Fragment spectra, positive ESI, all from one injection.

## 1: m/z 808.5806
86.097 100 C5H12N+
146.982 999 C2H5NaO4P+
317.208 44 C18H30NaO3+
467.257 42
526.325 55 C26H50NNaO6P+
603.532 305
604.542 117
625.519 484
626.520 267
627.521 55
749.506 569 C41H75NaO8P+ (loss of C3H9N)
750.511 247
806.552 47
808.582 821 precursor
Result: Likely formula C44H84NO8P ([M+Na]+, ion C44H84NNaO8P+). Likely class: Glycerophospholipids. Estimated probability 0.70. tR 11.5 min.

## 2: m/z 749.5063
148.997 999 C2H7NaO4P+
167.007 76
469.266 84
551.327 98
552.337 100
601.522 270 C39H69O4+
602.516 95
603.521 69
607.391 114
623.500 586
624.504 313
663.456 115
746.483 220
749.509 974 precursor
Result: Likely formula C41H75O8P ([M+Na]+, ion C41H75NaO8P+). Estimated probability 0.92. tR 11.7 min.
Possible structures for C41H75O8P [M+Na]+ (probability): CCCCCC=CCC=CCCCCCCCC(=O)OC(COC(=O)CCCCCCCC=CCCCCCCCC)COP(=O)(O)OCC 0.30; CCCCCC=CCC=CCC=CCCCCCCC(=O)OC(COC(=O)CCCCCCCCCCCCCCC)COP(=O)(O)OCC 0.09; something else 0.61

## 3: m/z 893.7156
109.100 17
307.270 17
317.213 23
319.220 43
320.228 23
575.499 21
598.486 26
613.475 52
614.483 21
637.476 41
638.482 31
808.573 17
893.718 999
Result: Ion formula probably C55H98NaO7+. A better scan would help confirm this. tR 12.0 min.

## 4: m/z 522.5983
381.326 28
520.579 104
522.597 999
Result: Ion formula probably C36H76N+. tR 12.9 min.

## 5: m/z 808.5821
86.097 57 C5H12N+
146.982 789 C2H5NaO4P+
184.073 99
265.253 39 C18H33O+
467.253 58 C23H41NaO6P+
603.534 281
604.538 121
625.516 553
626.520 219
627.523 54
749.509 608 C41H75NaO8P+ (loss of C3H9N)
750.511 300
751.515 68
808.581 999 precursor
Result: Likely formula C44H84NO8P ([M+Na]+, ion C44H84NNaO8P+). Estimated probability 0.71. tR 13.1 min.

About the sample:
Instrument: maXis
Method: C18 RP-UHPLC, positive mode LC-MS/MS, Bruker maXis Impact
Run type: blank
Study: GFOP - Food - Plate22 grain complex
Accession: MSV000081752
